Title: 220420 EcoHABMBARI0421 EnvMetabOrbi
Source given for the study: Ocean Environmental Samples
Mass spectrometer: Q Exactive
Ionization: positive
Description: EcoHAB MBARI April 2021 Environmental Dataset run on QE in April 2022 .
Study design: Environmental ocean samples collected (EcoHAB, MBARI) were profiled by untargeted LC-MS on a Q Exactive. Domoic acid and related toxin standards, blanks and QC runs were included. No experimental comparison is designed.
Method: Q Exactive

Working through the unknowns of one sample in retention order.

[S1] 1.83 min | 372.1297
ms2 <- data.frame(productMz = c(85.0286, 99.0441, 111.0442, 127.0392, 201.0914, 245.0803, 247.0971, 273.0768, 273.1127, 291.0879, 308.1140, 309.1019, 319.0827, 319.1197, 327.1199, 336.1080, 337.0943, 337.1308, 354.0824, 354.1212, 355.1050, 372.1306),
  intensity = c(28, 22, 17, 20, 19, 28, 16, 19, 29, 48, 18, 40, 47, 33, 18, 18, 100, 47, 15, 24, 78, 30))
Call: Ion formula C16H22NO9+; adduct and structure open.
Assigned peaks: 85.0286: C4H5O2+; 99.0441: C5H7O2+; 111.0442: C6H7O2+; 127.0392: C6H7O3+; 201.0914: C13H13O2+ loss of C3H9NO7; 245.0803: C14H13O4+ loss of C2H9NO5; 247.0971: C14H15O4+ loss of C2H7NO5; 273.0768: C15H13O5+ loss of CH9NO4; 308.1140: C15H18NO6+ loss of CH2O2 + H2O; 319.0827: C16H15O7+ loss of 2 H2O + NH3; 336.1080: C16H18NO7+ loss of 2 H2O; 372.1306: C16H22NO9+ precursor

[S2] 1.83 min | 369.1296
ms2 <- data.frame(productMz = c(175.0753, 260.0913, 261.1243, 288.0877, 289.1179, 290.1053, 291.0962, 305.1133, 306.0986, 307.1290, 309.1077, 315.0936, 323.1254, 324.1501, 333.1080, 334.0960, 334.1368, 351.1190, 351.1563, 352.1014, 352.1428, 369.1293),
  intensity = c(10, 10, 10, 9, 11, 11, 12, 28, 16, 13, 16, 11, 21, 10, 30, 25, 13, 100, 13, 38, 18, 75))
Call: Ion formula C16H21N2O8+; adduct and structure open. A better scan would help confirm this.
Assigned peaks: 175.0753: C11H11O2+ loss of C5H10N2O6; 260.0913: C14H14NO4+ loss of C2H7NO4; 261.1243: C14H17N2O3+ loss of C2H4O5; 288.0877: C15H14NO5+ loss of CH7NO3; 289.1179: C15H17N2O4+ loss of CH4O4; 291.0962: C11H17NO8+•; 305.1133: C15H17N2O5+ loss of CH2O2 + H2O; 306.0986: C15H16NO6+ loss of CH5NO2; 307.1290: C15H19N2O5+ loss of CH2O3; 309.1077: C14H17N2O6+ loss of C2H4O2; 333.1080: C16H17N2O6+ loss of 2 H2O; 351.1190: C16H19N2O7+ loss of H2O; 369.1293: C16H21N2O8+ precursor

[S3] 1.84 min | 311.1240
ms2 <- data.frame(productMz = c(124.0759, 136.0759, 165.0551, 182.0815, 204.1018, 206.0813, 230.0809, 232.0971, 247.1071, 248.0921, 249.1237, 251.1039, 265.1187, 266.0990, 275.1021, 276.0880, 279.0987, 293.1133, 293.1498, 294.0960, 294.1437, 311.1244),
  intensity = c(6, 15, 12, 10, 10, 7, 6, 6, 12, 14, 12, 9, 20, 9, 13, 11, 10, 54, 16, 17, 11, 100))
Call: C14H19N2O6+; most likely C14H18N2O6 as [M+H]+. No structure assigned.
Assigned peaks: 124.0759: C7H10NO+ loss of C7H9NO5; 136.0759: C8H10NO+ loss of C6H9NO5; 165.0551: C9H9O3+ loss of C5H10N2O3; 182.0815: C9H12NO3+ loss of C5H7NO3; 204.1018: C12H14NO2+ loss of C2H5NO4; 206.0813: C11H12NO3+ loss of C3H7NO3; 230.0809: C13H12NO3+ loss of CH7NO3; 232.0971: C13H14NO3+ loss of CH5NO3; 247.1071: C13H15N2O3+ loss of CH2O2 + H2O; 248.0921: C13H14NO4+ loss of CH5NO2; 249.1237: C13H17N2O3+ loss of CH2O3; 251.1039: C12H15N2O4+ loss of C2H4O2; 265.1187: C13H17N2O4+ loss of CH2O2; 275.1021: C14H15N2O4+ loss of 2 H2O; 276.0880: C14H14NO5+ loss of H2O + NH3; 279.0987: C13H15N2O5+ loss of CH4O; 293.1133: C14H17N2O5+ loss of H2O; 311.1244: C14H19N2O6+ precursor

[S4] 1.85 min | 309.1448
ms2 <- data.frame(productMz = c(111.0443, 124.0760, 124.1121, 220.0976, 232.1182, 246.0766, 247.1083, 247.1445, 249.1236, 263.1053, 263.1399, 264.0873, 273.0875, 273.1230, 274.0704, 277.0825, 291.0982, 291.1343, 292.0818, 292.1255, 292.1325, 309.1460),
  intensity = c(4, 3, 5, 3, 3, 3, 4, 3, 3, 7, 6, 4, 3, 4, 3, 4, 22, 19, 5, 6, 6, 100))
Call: Ion formula C15H21N2O5+; adduct and structure open.
Assigned peaks: 111.0443: C6H7O2+ loss of C9H14N2O3; 124.0760: C7H10NO+ loss of C8H11NO4; 124.1121: C8H14N+ loss of C7H7NO5; 220.0976: C12H14NO3+ loss of C3H7NO2; 232.1182: C10H18NO5+ loss of C5H3N; 246.0766: C13H12NO4+ loss of C2H9NO; 247.1083: C13H15N2O3+ loss of C2H6O2; 247.1445: C14H19N2O2+ loss of CH2O3; 249.1236: C13H17N2O3+ loss of C2H4O2; 263.1399: C14H19N2O3+ loss of CH2O2; 264.0873: C13H14NO5+ loss of C2H7N; 273.1230: C15H17N2O3+ loss of 2 H2O; 291.1343: C15H19N2O4+ loss of H2O; 309.1460: C15H21N2O5+ precursor

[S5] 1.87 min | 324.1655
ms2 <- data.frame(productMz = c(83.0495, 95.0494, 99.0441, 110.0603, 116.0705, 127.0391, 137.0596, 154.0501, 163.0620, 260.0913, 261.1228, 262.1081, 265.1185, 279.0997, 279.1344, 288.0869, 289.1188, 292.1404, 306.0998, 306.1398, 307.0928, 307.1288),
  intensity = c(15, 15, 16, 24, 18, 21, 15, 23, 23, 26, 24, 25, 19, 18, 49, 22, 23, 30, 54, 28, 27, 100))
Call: Tentative composition C13H26NO8+. This spectrum alone may not be enough to confirm it.

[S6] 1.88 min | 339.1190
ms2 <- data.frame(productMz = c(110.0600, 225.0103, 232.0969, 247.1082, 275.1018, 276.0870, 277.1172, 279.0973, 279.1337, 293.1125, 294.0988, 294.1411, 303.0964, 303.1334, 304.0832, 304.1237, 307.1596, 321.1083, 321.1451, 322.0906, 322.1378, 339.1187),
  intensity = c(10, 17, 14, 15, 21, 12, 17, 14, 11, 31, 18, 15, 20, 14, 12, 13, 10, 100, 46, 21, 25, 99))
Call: C15H19N2O7+; most likely C15H18N2O7 as [M+H]+. No structure assigned.

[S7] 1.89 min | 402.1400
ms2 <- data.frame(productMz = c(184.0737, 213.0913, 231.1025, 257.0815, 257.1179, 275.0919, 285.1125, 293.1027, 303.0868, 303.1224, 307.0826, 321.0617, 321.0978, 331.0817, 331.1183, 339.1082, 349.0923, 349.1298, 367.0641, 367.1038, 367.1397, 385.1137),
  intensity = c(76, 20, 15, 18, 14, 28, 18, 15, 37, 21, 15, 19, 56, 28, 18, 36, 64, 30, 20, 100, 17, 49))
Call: Losses from the precursor: NH3 to 385.1137, H2O + NH3 to 367.1038. Candidate ion formulas, none certain: C17H24NO10+ 0.89. If C17H24NO10+: fragments: 385.1137 C17H21O10+, 367.1038 C17H19O9+, 349.0923 C17H17O8+, 339.1082 C16H19O8+, 331.0817 C17H15O7+, 321.0978 C16H17O7+, 321.0617 C15H13O8+, 307.0826 C15H15O7+, 303.0868 C16H15O6+, 293.1027 C15H17O6+, 275.0919 C15H15O5+, 257.1179 C16H17O3+, 257.0815 C15H13O4+, 231.1025 C14H15O3+, 213.0913 C14H13O2+. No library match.

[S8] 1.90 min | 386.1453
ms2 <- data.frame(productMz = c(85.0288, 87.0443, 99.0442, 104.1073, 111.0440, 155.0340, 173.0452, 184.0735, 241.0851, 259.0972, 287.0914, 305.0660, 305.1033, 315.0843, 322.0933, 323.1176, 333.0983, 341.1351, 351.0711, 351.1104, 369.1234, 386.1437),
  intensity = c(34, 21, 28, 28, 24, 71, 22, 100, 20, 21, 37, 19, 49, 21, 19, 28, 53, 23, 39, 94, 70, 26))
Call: Fragments with one fitting formula: 155.0340 C7H7O4+, 111.0440 C6H7O2+, 104.1073 C5H14NO+, 99.0442 C5H7O2+, 87.0443 C4H7O2+, 85.0288 C4H5O2+. Often a marker: 104.1073 (choline); isomers are possible. No confident formula. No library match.
